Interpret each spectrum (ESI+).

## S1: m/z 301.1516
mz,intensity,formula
267.0984,100,
70.0653,85,C4H8N+
187.1082,83,C8H15N2O3+
225.0874,49,C10H13N2O4+ loss of C2H8N2O
284.1248,45,C12H18N3O5+ loss of NH3
197.0922,44,C9H13N2O3+
301.1513,29,C12H21N4O5+ (precursor)
212.1036,15,C9H14N3O3+ loss of C3H7NO2
184.1091,15,C8H14N3O2+
242.1140,7,C10H16N3O4+ loss of C2H5NO
Interpretation: Ion formula C12H21N4O5+; adduct and structure open. RT 8.7 min. Collision energy 30.

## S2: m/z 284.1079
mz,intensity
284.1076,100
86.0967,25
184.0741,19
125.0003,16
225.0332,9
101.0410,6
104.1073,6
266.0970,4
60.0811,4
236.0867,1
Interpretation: Precursor loses H2O to 266.0970, C3H9N to 225.0332. Low-mass fragments fit 104.1073 C5H14NO+, 86.0967 C5H12N+, 60.0811 C3H10N+. Possible markers: 104.1073 (choline). No confident formula. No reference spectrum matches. RT 8.7 min. Collision energy 30.

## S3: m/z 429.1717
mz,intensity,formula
226.0805,100,C7H13N3NaO4+
155.0432,15,C4H8N2NaO3+
Interpretation: Tentatively Asn-Ala, CC(NC(=O)C(N)CC(N)=O)C(=O)O or a related isomer (C7H13N3O4, [2M+Na]+). Likely class: Carboxylic acids and derivatives. This ion alone may not settle the call. RT 9.0 min. Collision energy 30.

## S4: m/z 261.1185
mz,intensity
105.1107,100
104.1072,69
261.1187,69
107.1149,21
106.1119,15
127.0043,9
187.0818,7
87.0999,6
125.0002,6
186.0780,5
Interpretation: Low-mass fragments fit 104.1072 C5H14NO+. Possible markers: 104.1072 (choline). No confident formula. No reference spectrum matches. RT 8.7 min. Collision energy 30.

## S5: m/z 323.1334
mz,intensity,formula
323.1334,100,C12H20N4NaO5+ (precursor)
252.0962,34,C9H15N3NaO4+ loss of C3H5NO
234.0855,16,C9H13N3NaO3+ loss of C3H7NO2
155.0429,10,C4H8N2NaO3+
305.1225,8,C12H18N4NaO4+ loss of H2O
86.0968,4,C5H12N+
287.1126,2,
306.1079,1,
70.0653,1,
Interpretation: Ion formula probably C12H20N4NaO5+. RT 8.6 min. Collision energy 30.

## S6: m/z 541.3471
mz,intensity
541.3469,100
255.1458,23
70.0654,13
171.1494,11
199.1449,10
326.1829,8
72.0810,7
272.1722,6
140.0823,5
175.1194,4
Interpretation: Low-mass fragments fit 171.1494 C9H19N2O+, 140.0823 C6H10N3O+, 72.0810 C4H10N+, 70.0654 C4H8N+. Possible markers: 70.0654 (proline immonium). No confident formula. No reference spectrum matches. RT 9.0 min. Collision energy 30.

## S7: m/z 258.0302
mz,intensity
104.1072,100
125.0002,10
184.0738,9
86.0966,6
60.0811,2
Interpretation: No confident formula. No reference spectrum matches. RT 8.7 min. Collision energy 30.

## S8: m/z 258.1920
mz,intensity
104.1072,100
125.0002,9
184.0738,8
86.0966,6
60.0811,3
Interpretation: No confident formula. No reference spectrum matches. The spectrum may be mixed. RT 8.7 min. Collision energy 30.

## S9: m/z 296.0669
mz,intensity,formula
136.0761,100,C8H10NO+
104.1073,39,C5H14NO+ choline
133.0611,24,
296.0672,23,C8H20KNO6P+ (precursor)
236.9930,15,C5H11KO6P+ (*CCOP(=O)([O-])OCC(O)CO)
279.0984,10,
86.0966,8,C5H12N+
147.0444,4,
119.0497,4,
262.0727,3,
Interpretation: [M+K]+ of C8H20NO6P, probably Glycero-3-phosphocholine, C[N+](C)(C)CCOP(=O)([O-])OCC(O)CO. Likely class: Glycerophospholipids. This scan alone may not settle the call. The spectrum may be mixed. RT 8.8 min. Collision energy 30.
Possible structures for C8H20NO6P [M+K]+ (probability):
  Glycero-3-phosphocholine, C[N+](C)(C)CCOP(=O)([O-])OCC(O)CO: 0.89
  none of these: 0.11

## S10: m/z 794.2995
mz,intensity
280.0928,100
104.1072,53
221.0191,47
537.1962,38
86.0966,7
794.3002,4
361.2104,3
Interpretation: Low-mass fragments fit 104.1072 C5H14NO+, 86.0966 C5H12N+. Possible markers: 104.1072 (choline). No confident formula. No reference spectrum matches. RT 8.7 min. Collision energy 30.

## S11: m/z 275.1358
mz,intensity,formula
158.0928,100,C6H12N3O2+
186.0879,62,C7H12N3O3+ loss of C3H7NO2
141.0662,44,C6H9N2O2+
241.0825,38,
124.0396,37,C6H6NO2+
195.0770,22,C9H11N2O3+ loss of CH8N2O2
161.0925,22,C6H13N2O3+
87.0555,20,C3H7N2O+
113.0712,15,C5H9N2O+
199.0717,15,C8H11N2O4+ loss of C2H8N2O
Interpretation: Tentatively Asn-Ala-Ala, CC(NC(=O)C(C)NC(=O)C(N)CC(N)=O)C(=O)O or a related isomer (C10H18N4O5, [M+H]+). RT 8.9 min. Collision energy 30.
Possible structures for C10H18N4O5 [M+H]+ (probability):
  Asn-Ala-Ala, CC(NC(=O)C(C)NC(=O)C(N)CC(N)=O)C(=O)O: 0.67
  none of these: 0.33

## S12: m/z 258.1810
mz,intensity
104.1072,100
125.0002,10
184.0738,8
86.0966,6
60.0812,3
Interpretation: Low-mass fragments fit 104.1072 C5H14NO+, 86.0966 C5H12N+. Possible markers: 104.1072 (choline). No confident formula. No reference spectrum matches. The spectrum may be mixed. RT 8.7 min. Collision energy 30.

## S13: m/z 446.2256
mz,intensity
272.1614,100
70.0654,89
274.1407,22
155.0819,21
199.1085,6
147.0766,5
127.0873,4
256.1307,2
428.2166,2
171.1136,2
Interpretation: Ranked ion formulas (unconfirmed): C18H32N5O8+ (score 0.69, explains 88%). If right, neutral C18H31N5O8, [M+H]+. If C18H32N5O8+: peaks explained: 274.1407 C11H20N3O5+, 272.1614 C12H22N3O4+, 199.1085 C9H15N2O3+, 155.0819 C7H11N2O2+, 147.0766 C5H11N2O3+, 127.0873 C6H11N2O+, 70.0654 C4H8N+. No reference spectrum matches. RT 8.8 min. Collision energy 30.

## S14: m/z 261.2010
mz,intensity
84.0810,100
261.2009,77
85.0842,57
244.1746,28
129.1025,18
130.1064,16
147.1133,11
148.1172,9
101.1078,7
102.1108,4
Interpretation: Tentatively H-Lys-Leu-OH, CC(C)CC(NC(=O)C(N)CCCCN)C(=O)O or a related isomer (C12H25N3O3, [M+H]+). Likely class: Carboxylic acids and derivatives. The selected precursor is its M+1 isotope peak. RT 8.9 min. Collision energy 30.

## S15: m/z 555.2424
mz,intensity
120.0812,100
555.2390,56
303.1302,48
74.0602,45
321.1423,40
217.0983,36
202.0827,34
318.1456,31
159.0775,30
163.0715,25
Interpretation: Low-mass fragments fit 120.0812 C8H10N+, 74.0602 C3H8NO+. Possible markers: 120.0812 (phenylalanine immonium). No confident formula. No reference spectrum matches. RT 9.0 min. Collision energy 30.

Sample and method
Sample origin: Homo sapiens
Acquired on: Thermo Q Exactive Plus Orbitrap
Time: time point 3
Method: HILIC, positive mode
Material: jejunum lumen supernatant
Sample metadata: factor: Time point 3
Title: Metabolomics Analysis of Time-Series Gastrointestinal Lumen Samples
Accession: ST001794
